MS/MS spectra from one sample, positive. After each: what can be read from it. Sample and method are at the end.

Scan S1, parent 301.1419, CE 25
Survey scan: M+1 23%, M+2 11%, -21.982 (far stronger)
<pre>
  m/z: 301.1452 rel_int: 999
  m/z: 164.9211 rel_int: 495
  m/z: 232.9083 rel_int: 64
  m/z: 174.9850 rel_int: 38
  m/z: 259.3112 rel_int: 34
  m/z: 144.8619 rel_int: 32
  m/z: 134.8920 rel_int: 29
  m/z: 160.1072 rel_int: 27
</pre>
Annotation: Tentative composition C16H22NaO4+. May be an in-source fragment. Retention 15.1 min.

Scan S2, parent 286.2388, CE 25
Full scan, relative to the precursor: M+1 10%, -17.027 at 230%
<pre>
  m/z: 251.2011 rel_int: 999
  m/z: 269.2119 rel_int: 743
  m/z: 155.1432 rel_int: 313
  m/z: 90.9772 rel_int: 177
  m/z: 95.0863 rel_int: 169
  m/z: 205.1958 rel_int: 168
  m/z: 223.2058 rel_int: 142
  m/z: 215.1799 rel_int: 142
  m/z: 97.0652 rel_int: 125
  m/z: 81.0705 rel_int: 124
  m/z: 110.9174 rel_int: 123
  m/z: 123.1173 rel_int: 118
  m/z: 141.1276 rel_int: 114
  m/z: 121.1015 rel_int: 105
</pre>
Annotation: Tentative composition C16H32NO3+. This ion alone may not settle the call. Retention 15.1 min.

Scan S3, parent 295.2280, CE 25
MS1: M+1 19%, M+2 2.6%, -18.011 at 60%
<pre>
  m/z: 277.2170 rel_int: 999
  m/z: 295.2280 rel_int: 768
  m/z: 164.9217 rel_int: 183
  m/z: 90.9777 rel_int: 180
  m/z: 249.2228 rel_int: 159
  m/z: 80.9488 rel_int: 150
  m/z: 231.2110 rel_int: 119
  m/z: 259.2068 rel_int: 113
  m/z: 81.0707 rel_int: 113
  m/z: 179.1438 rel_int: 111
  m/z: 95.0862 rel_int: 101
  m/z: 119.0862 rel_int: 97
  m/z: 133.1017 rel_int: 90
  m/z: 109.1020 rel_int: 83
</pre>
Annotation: Ion formula C18H31O3+; adduct and structure open. Retention 15.1 min.

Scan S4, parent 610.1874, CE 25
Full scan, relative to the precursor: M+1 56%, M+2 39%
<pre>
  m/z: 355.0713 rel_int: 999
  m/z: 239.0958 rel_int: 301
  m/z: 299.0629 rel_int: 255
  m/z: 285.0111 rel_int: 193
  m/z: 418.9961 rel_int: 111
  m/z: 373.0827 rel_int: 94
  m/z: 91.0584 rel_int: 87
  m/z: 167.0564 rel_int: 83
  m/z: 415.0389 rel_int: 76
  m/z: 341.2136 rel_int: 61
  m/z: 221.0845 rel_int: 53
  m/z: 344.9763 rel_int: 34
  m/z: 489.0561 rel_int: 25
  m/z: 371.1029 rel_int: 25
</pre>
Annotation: Reads as siloxane background ion. Estimated probability 0.95. Retention 15.1 min.

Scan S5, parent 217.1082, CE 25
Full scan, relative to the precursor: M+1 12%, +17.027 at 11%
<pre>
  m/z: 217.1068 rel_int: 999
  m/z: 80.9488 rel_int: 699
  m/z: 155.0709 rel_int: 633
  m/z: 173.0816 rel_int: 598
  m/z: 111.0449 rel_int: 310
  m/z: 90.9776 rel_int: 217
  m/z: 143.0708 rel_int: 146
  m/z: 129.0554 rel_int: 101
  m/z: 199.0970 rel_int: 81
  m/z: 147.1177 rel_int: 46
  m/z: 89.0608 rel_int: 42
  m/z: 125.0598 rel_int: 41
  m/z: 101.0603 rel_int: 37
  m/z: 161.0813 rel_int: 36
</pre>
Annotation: Small ions: 147.1177 C11H15+, 129.0554 C6H9O3+, 111.0449 C6H7O2+, 101.0603 C5H9O2+, 89.0608 C4H9O2+. Retention 15.1 min.

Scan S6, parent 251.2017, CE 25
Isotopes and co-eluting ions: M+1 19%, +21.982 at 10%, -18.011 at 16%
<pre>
  m/z: 98.9850 rel_int: 999
  m/z: 251.2015 rel_int: 760 assignment: C16H27O2+ precursor
  m/z: 95.0865 rel_int: 259 assignment: C7H11+ (C9H16O2 lost)
  m/z: 241.9895 rel_int: 216
  m/z: 233.1909 rel_int: 201
  m/z: 81.0708 rel_int: 197 assignment: C6H9+ (C10H18O2 lost)
  m/z: 107.0864 rel_int: 186 assignment: C8H11+ (C8H16O2 lost)
  m/z: 121.1019 rel_int: 177 assignment: C9H13+ (C7H14O2 lost)
  m/z: 215.1805 rel_int: 170 assignment: C16H23+ (2 H2O lost)
  m/z: 109.1019 rel_int: 142 assignment: C8H13+ (C8H14O2 lost)
  m/z: 123.1178 rel_int: 105 assignment: C9H15+ (C7H12O2 lost)
  m/z: 135.1177 rel_int: 103 assignment: C10H15+ (C6H12O2 lost)
  m/z: 149.1332 rel_int: 102 assignment: C11H17+ (C5H10O2 lost)
  m/z: 133.1021 rel_int: 101 assignment: C10H13+ (C6H14O2 lost)
</pre>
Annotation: Ion formula C16H27O2+; adduct and structure open. Estimated probability 1.00. Retention 15.1 min.

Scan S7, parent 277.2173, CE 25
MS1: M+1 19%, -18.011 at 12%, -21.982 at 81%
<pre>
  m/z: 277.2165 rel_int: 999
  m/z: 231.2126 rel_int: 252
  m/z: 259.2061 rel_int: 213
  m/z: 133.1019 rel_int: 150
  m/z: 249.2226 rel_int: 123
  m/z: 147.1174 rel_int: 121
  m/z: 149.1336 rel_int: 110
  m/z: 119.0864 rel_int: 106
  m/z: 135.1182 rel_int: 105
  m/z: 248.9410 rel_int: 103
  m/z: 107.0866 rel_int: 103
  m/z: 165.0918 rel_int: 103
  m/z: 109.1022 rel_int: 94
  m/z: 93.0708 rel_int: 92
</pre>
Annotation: Losses from the precursor: CO to 249.2226, CH2O2 to 231.2126. Small ions: 149.1336 C11H17+, 135.1182 C10H15+, 133.1019 C10H13+, 119.0864 C9H11+, 109.1022 C8H13+, 107.0866 C8H11+, 93.0708 C7H9+. Retention 15.1 min.

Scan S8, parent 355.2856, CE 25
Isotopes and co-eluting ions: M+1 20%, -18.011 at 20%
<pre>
  m/z: 355.2867 rel_int: 999 assignment: C21H39O4+ precursor
  m/z: 95.0863 rel_int: 248 assignment: C7H11+
  m/z: 109.1020 rel_int: 169 assignment: C8H13+
  m/z: 81.0708 rel_int: 161 assignment: C6H9+
  m/z: 97.1017 rel_int: 155 assignment: C7H13+
  m/z: 83.0863 rel_int: 141 assignment: C6H11+
  m/z: 263.2381 rel_int: 128 assignment: C18H31O+ (C3H8O3 lost)
  m/z: 123.1179 rel_int: 126 assignment: C9H15+
  m/z: 90.9773 rel_int: 108
  m/z: 121.1015 rel_int: 99 assignment: C9H13+
  m/z: 285.0107 rel_int: 87
  m/z: 135.1179 rel_int: 85 assignment: C10H15+
  m/z: 110.9161 rel_int: 75
  m/z: 149.1325 rel_int: 72
</pre>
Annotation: Probably MG 18:2, C21H38O4, as [M+H]+. Estimated probability 0.76. Retention 15.1 min.

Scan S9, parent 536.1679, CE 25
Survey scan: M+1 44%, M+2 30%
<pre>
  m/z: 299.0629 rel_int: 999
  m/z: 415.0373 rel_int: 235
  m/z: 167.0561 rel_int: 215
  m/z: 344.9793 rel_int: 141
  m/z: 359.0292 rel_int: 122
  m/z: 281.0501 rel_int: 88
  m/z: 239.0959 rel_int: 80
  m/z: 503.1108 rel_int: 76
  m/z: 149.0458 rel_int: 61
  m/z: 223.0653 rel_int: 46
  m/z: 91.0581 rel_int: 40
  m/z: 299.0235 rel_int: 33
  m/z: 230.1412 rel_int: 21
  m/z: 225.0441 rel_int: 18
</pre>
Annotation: Reads as siloxane background ion. Estimated probability 0.95. Retention 15.1 min.

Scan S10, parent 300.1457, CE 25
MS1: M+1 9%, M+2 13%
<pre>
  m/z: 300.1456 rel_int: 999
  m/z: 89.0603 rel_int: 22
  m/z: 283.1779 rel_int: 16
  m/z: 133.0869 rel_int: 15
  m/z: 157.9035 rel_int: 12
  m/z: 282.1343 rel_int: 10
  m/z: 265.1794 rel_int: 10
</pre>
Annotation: Tentative composition C14H22NO6+. The call may need more than this one scan. Retention 15.1 min.

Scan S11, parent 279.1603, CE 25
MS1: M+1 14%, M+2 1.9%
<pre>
  m/z: 149.0240 rel_int: 999 assignment: C8H5O3+ (C8H18O lost)
  m/z: 80.9488 rel_int: 52
  m/z: 81.0709 rel_int: 31
  m/z: 95.0865 rel_int: 25
  m/z: 167.0344 rel_int: 20
  m/z: 109.1020 rel_int: 19
  m/z: 261.2227 rel_int: 18
  m/z: 121.1019 rel_int: 15
  m/z: 219.0591 rel_int: 14
  m/z: 123.1174 rel_int: 14
  m/z: 90.9776 rel_int: 13
  m/z: 135.1174 rel_int: 12
  m/z: 243.2121 rel_int: 11
  m/z: 205.0867 rel_int: 11
</pre>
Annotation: C16H23O4+; most likely C16H22O4 as [M+H]+. No structure assigned. Likely class: Benzene and substituted derivatives. Estimated probability 0.98. Retention 15.1 min.
Structure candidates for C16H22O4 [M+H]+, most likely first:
- Dibutyl phthalate, CCCCOC(=O)c1ccccc1C(=O)OCCCC, p=30%
- Diisobutyl phthalate, CC(C)COC(=O)c1ccccc1C(=O)OCC(C)C, p=7%
- MEHP, CCCCC(CC)COC(=O)c1ccccc1C(=O)O, p=5%
- none of these, p=58%

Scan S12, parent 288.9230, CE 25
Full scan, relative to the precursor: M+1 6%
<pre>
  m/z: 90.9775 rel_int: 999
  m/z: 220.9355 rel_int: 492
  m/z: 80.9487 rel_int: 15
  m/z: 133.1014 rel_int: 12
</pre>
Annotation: Reads as inorganic or metal-containing ion. Estimated probability 0.80. Retention 15.1 min.

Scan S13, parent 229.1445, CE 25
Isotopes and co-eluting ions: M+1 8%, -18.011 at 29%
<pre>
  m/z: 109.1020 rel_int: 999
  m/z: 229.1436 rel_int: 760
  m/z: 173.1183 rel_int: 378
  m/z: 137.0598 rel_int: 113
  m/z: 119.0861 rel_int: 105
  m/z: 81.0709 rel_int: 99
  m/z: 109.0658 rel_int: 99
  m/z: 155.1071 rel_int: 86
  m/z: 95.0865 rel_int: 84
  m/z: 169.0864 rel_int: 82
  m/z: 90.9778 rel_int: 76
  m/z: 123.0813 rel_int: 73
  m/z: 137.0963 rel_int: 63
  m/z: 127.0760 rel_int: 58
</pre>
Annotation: Candidate ion formulas, none certain: C12H21O4+, score 0.54. The first would be C12H20O4 as [M+H]+. Under C12H21O4+: main product ions: 173.1183 C9H17O3+, 169.0864 C9H13O3+, 155.1071 C9H15O2+, 137.0963 C9H13O+, 127.0760 C7H11O2+, 123.0813 C8H11O+, 119.0861 C9H11+, 109.1020 C8H13+, 109.0658 C7H9O+, 95.0865 C7H11+, 81.0709 C6H9+. Retention 15.1 min.

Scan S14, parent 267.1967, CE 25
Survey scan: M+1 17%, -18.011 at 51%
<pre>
  m/z: 267.1963 rel_int: 999 assignment: C16H27O3+ precursor
  m/z: 249.1857 rel_int: 991
  m/z: 95.0863 rel_int: 410 assignment: C7H11+ (C9H16O3 lost)
  m/z: 81.0707 rel_int: 312 assignment: C6H9+ (C10H18O3 lost)
  m/z: 221.1907 rel_int: 286
  m/z: 239.2012 rel_int: 274
  m/z: 109.1021 rel_int: 268 assignment: C8H13+ (C8H14O3 lost)
  m/z: 147.1170 rel_int: 216
  m/z: 97.1019 rel_int: 184 assignment: C7H13+ (C9H14O3 lost)
  m/z: 133.1016 rel_int: 170 assignment: C10H13+ (C6H14O3 lost)
  m/z: 151.1125 rel_int: 170 assignment: C10H15O+ (C6H12O2 lost)
  m/z: 121.1019 rel_int: 165 assignment: C9H13+ (C7H14O3 lost)
  m/z: 97.0657 rel_int: 160 assignment: C6H9O+ (C10H18O2 lost)
  m/z: 98.9851 rel_int: 160
</pre>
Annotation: Ion formula C16H27O3+; adduct and structure open. Estimated probability 1.00. Retention 15.2 min.

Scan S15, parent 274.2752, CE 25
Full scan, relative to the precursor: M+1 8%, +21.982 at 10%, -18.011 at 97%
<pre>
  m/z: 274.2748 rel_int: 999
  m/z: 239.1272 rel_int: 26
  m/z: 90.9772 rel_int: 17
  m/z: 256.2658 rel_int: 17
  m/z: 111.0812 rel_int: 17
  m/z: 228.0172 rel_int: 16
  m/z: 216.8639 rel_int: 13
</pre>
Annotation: Tentative composition C16H36NO2+. A better scan would help confirm this. Retention 15.2 min.

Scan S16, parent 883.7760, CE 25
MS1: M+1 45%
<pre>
  m/z: 883.7753 rel_int: 999 assignment: C55H104NaO6+ precursor
  m/z: 599.5059 rel_int: 65 assignment: C37H68NaO4+
  m/z: 627.5289 rel_int: 47
  m/z: 605.5576 rel_int: 43 assignment: C39H73O4+
  m/z: 579.5394 rel_int: 41
  m/z: 581.5434 rel_int: 28
  m/z: 455.3006 rel_int: 27
</pre>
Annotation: C55H104NaO6+; most likely C55H104O6 as [M+Na]+. No structure assigned. Likely class: Glycerolipids. A better scan would help confirm this. Estimated probability 0.91. Retention 15.2 min.

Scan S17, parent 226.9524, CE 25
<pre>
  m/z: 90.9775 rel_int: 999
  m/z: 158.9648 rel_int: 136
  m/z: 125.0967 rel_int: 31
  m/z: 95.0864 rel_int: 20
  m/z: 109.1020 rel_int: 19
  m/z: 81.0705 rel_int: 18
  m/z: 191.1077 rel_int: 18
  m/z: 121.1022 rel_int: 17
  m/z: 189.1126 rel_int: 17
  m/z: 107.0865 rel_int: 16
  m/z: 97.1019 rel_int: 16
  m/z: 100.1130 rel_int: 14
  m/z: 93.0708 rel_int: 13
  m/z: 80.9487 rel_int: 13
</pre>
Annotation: Probably not a sample metabolite as such: salt cluster ion, C3HO4F3Na3+. Estimated probability 0.97. Retention 15.2 min.

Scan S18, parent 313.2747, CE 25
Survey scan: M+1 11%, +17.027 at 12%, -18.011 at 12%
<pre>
  m/z: 313.2750 rel_int: 999 assignment: C19H37O3+ precursor
  m/z: 271.2276 rel_int: 407
  m/z: 95.0865 rel_int: 264 assignment: C7H11+
  m/z: 81.0707 rel_int: 221 assignment: C6H9+
  m/z: 90.9776 rel_int: 199
  m/z: 109.1020 rel_int: 196 assignment: C8H13+
  m/z: 83.0863 rel_int: 192 assignment: C6H11+
  m/z: 97.1024 rel_int: 176 assignment: C7H13+
  m/z: 85.1022 rel_int: 150 assignment: C6H13+
  m/z: 217.1963 rel_int: 117 assignment: C16H25+ (C3H12O3 lost)
  m/z: 295.2281 rel_int: 117
  m/z: 111.1175 rel_int: 116 assignment: C8H15+
  m/z: 277.2176 rel_int: 105
  m/z: 123.1176 rel_int: 102 assignment: C9H15+ (C10H22O3 lost)
</pre>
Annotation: Ion formula C19H37O3+; adduct and structure open. Estimated probability 0.99. Retention 15.2 min.

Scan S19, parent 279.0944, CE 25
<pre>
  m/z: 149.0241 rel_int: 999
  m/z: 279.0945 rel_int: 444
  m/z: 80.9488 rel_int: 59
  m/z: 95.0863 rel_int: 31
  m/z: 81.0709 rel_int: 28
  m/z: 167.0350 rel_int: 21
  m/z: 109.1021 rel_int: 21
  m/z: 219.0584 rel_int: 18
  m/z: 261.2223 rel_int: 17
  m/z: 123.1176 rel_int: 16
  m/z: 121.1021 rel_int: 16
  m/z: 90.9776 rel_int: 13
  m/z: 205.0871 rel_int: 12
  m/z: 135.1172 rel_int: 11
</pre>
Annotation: Ion formula C18H16OP+; adduct and structure open. Much of the strong signal is not assigned to this ion. The spectrum may be mixed. Retention 15.2 min.

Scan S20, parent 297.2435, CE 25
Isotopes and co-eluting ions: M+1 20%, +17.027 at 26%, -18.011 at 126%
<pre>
  m/z: 279.2329 rel_int: 999
  m/z: 81.0709 rel_int: 330 assignment: C6H9+
  m/z: 95.0863 rel_int: 306 assignment: C7H11+
  m/z: 261.2213 rel_int: 292
  m/z: 109.1018 rel_int: 263 assignment: C8H13+ (C10H20O3 lost)
  m/z: 243.2122 rel_int: 215 assignment: C18H27+ (3 H2O lost)
  m/z: 121.1022 rel_int: 208 assignment: C9H13+ (C9H20O3 lost)
  m/z: 183.1394 rel_int: 177 assignment: C11H19O2+ (C7H14O lost)
  m/z: 90.9774 rel_int: 161
  m/z: 135.1177 rel_int: 144 assignment: C10H15+ (C8H18O3 lost)
  m/z: 123.1179 rel_int: 136 assignment: C9H15+ (C9H18O3 lost)
  m/z: 141.1283 rel_int: 131 assignment: C9H17O+ (C9H16O2 lost)
  m/z: 233.2283 rel_int: 128 assignment: C17H29+ (CH2O2 + H2O lost)
  m/z: 251.2377 rel_int: 126
</pre>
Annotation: Ion formula C18H33O3+; adduct and structure open. Estimated probability 1.00. Retention 15.2 min.

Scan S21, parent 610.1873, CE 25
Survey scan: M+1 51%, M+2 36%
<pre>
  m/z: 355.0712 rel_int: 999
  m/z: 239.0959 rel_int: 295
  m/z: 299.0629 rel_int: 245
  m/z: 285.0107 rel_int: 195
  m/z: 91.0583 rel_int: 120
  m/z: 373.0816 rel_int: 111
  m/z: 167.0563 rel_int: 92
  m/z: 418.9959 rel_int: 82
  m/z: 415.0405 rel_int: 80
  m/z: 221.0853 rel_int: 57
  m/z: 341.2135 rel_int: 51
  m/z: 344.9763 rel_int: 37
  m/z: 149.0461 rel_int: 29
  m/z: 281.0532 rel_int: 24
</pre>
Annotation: Reads as siloxane background ion. Estimated probability 0.95. Retention 15.2 min.

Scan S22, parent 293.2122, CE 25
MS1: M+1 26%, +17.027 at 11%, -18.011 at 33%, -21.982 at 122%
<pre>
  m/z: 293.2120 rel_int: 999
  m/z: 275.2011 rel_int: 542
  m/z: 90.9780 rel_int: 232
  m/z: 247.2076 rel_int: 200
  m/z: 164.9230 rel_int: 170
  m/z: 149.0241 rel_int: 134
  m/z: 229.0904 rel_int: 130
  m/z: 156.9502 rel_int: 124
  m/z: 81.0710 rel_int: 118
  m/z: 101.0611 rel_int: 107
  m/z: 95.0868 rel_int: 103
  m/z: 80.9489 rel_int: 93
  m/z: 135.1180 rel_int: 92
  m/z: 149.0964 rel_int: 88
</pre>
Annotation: Tentative composition C18H29O3+. Retention 15.2 min.

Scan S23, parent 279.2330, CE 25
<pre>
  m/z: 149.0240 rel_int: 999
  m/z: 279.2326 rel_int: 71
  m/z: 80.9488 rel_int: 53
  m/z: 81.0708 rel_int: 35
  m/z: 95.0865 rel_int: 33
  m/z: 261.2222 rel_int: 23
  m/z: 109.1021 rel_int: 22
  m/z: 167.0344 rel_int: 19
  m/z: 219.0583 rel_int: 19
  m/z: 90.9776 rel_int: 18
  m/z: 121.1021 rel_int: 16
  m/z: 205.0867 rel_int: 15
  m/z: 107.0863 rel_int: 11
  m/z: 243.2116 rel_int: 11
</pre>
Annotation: Ion formula C18H31O2+; adduct and structure open. A better scan would help confirm this. Much of the strong signal is not assigned to this ion. The spectrum may be mixed. Retention 15.2 min.

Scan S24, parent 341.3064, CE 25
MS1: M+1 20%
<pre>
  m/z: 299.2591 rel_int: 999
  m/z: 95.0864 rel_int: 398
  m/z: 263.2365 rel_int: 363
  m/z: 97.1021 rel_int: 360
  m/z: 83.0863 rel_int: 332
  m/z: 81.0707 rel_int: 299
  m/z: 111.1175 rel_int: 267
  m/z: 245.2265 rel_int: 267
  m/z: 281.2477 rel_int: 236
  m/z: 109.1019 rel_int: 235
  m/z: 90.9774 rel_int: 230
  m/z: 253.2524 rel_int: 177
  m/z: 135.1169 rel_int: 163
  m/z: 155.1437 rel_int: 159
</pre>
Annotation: Small ions: 111.1175 C8H15+, 109.1019 C8H13+, 97.1021 C7H13+, 95.0864 C7H11+, 83.0863 C6H11+, 81.0707 C6H9+. Retention 15.2 min.

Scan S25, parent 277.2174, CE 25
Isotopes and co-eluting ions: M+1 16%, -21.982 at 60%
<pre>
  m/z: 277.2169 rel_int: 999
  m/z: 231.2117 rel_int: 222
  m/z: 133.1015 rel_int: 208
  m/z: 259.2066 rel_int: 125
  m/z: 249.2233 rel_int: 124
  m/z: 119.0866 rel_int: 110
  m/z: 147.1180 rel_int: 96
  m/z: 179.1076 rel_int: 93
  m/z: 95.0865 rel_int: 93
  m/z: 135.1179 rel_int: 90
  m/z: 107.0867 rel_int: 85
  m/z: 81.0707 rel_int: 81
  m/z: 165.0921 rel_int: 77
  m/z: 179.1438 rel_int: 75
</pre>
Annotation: Losses from the precursor: CO to 249.2233, CH2O2 to 231.2117. Small ions: 147.1180 C11H15+, 135.1179 C10H15+, 119.0866 C9H11+, 107.0867 C8H11+, 95.0865 C7H11+, 81.0707 C6H9+. Retention 15.2 min.

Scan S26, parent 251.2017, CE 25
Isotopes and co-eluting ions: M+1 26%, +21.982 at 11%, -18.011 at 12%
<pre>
  m/z: 98.9850 rel_int: 999
  m/z: 251.2020 rel_int: 716 assignment: C16H27O2+ precursor
  m/z: 95.0864 rel_int: 298 assignment: C7H11+ (C9H16O2 lost)
  m/z: 215.1812 rel_int: 251 assignment: C16H23+ (2 H2O lost)
  m/z: 109.1020 rel_int: 219 assignment: C8H13+ (C8H14O2 lost)
  m/z: 121.1021 rel_int: 216 assignment: C9H13+ (C7H14O2 lost)
  m/z: 233.1908 rel_int: 189
  m/z: 241.9888 rel_int: 187
  m/z: 81.0709 rel_int: 168 assignment: C6H9+ (C10H18O2 lost)
  m/z: 93.0709 rel_int: 145 assignment: C7H9+ (C9H18O2 lost)
  m/z: 133.1024 rel_int: 131 assignment: C10H13+ (C6H14O2 lost)
  m/z: 174.9932 rel_int: 126
  m/z: 90.9776 rel_int: 103
  m/z: 135.0817 rel_int: 101 assignment: C9H11O+ (C7H16O lost)
</pre>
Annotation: Ion formula C16H27O2+; adduct and structure open. Estimated probability 1.00. Retention 15.2 min.

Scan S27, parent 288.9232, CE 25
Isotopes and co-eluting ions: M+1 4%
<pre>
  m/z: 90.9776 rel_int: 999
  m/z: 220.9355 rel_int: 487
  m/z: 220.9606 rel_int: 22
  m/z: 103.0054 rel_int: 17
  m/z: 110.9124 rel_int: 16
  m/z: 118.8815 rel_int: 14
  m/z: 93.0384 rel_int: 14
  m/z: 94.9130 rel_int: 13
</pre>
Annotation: Reads as inorganic or metal-containing ion. Estimated probability 0.65. Retention 15.3 min.

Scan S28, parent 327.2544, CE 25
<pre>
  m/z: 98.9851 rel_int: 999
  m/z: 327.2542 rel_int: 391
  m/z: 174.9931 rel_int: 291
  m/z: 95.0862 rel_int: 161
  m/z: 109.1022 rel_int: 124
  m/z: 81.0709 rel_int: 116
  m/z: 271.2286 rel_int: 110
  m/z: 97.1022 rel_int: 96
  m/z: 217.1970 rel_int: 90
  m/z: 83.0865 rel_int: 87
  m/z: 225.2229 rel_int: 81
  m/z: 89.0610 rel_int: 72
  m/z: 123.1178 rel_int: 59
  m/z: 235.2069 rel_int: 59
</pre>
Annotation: Ion formula C19H35O4+; adduct and structure open. A better scan would help confirm this. The spectrum may be mixed. Retention 15.3 min.

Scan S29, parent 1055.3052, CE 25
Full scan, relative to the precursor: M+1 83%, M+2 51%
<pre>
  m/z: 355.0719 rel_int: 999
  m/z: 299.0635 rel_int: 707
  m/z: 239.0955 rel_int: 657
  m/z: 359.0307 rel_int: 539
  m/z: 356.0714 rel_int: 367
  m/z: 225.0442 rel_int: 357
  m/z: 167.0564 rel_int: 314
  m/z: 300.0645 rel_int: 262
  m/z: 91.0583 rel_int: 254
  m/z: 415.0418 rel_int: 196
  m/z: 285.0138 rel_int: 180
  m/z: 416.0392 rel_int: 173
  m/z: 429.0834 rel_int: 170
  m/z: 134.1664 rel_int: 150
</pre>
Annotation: Reads as siloxane background ion. Estimated probability 0.95. Retention 15.3 min.

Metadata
Species: Mus musculus
Acquired on: Thermo Q Exactive Plus Orbitrap
Sample metadata: method: positive mode, reversed phase C18; treatment: normal diet; material: liver; time: 16 weeks; genotype: wild type
Title: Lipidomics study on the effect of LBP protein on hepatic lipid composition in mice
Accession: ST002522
